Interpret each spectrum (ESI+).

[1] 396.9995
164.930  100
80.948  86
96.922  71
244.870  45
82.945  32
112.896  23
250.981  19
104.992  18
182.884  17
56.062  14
Reads as inorganic or metal-containing ion. Elutes at 0.3 min.

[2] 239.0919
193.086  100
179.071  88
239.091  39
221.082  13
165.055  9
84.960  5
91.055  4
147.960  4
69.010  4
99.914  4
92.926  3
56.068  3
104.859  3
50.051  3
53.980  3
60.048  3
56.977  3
C12H15O5+; most likely C12H14O5 as [M+H]+. No structure assigned. Elutes at 2.0 min.
Annotated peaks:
m/z 91.055 C7H7+ (C5H8O5 lost)
m/z 165.055 C9H9O3+ (C3H6O2 lost)
m/z 179.071 C10H11O3+ (C2H4O2 lost)
m/z 193.086 C11H13O3+ (CH2O2 lost)
m/z 221.082 C12H13O4+ (H2O lost)
m/z 239.091 precursor
Ranked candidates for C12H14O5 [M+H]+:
3-carboxy-4-methyl-5-propylene-2-furanpropanoic acid, CC=Cc1oc(CCC(=O)O)c(C(=O)O)c1C (0.40)
3,4-dimethyl-5-carboxyethyl-2-furanacrylic acid, Cc1c(C=CC(=O)O)oc(CCC(=O)O)c1C (0.05)
not listed (0.55)

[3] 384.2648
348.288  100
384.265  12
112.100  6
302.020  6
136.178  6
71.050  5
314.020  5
Precursor loses HCl to 348.288. Fragments with one fitting formula: 71.050 C4H7O+. Elutes at 6.1 min.

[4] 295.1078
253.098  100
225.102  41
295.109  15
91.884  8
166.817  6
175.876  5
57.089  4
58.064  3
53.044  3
C17H15N2O3+; most likely C17H14N2O3 as [M+H]+. No structure assigned. Elutes at 6.6 min.
Annotated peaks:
m/z 225.102 C14H13N2O+ (C3H2O2 lost)
m/z 253.098 C15H13N2O2+ (C2H2O lost)
m/z 295.109 precursor

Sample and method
Sample origin: Homo sapiens
MS platform: Q Exactive
Study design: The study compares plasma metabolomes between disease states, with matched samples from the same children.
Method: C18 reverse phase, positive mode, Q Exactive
Material: blood plasma
Extract: methanol-water 4:1
Clinical group: convalescent (healthy)
Study: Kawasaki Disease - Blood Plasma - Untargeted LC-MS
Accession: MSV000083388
